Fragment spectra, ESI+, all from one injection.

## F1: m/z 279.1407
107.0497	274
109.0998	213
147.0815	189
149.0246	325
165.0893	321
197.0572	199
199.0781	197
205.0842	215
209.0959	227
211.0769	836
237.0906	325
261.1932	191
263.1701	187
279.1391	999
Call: Precursor loses C5H8 to 211.0769. By mass alone: 107.0497 C7H7O+. Eluted at 3.7 min.

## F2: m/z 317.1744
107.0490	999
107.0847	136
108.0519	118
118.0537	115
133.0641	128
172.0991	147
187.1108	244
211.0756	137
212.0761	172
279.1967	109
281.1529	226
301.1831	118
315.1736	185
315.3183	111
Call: Ion formula probably C19H25O4+. Eluted at 3.8 min.
Fragment ions: m/z 107.0490 C7H7O+ | m/z 107.0847 C8H11+ | m/z 133.0641 C9H9O+ | m/z 187.1108 C13H15O+ | m/z 281.1529 C19H21O2+

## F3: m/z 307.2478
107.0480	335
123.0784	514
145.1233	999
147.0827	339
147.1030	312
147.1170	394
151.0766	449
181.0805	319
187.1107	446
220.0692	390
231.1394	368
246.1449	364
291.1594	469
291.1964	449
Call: By mass alone: 145.1233 C8H17O2+. Eluted at 3.8 min.

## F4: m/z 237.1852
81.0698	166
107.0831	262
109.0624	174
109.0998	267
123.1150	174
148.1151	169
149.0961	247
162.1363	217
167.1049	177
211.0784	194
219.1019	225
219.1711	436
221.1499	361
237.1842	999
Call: Ion C15H25O2+, likely [M+H]+ of C15H24O2; structure open. Much of the strong signal is not assigned to this ion. Eluted at 3.9 min.

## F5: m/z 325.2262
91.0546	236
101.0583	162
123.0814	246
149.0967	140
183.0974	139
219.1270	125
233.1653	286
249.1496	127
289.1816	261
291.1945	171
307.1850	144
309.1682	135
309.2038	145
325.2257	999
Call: [M]+ of C21H29N2O; best candidate, uncertain: Denatonium, CC[N+](CC)(CC(=O)Nc1c(C)cccc1C)Cc1ccccc1. Eluted at 4.0 min.

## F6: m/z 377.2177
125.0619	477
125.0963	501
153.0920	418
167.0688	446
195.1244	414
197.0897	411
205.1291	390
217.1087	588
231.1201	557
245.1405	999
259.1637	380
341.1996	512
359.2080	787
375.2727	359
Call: Precursor loses H2O to 359.2080. By mass alone: 153.0920 C9H13O2+. Eluted at 4.0 min.

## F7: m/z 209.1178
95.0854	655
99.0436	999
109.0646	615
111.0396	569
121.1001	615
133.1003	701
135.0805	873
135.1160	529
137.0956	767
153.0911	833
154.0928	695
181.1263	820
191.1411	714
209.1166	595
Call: Ion formula C12H17O3+; adduct and structure open. Eluted at 4.0 min.

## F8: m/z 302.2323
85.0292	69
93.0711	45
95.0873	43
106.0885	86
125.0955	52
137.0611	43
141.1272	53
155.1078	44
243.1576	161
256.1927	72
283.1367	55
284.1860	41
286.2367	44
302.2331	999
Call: Ion formula probably C16H32NO4+. Eluted at 4.0 min.

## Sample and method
Listed for the study as a whole: Homo sapiens, environmental samples
Acquired on: maXis
Preparation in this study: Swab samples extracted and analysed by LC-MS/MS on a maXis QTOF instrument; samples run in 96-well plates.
Material: house floor surface
Dataset: Amazon skin and environmental samples
Repository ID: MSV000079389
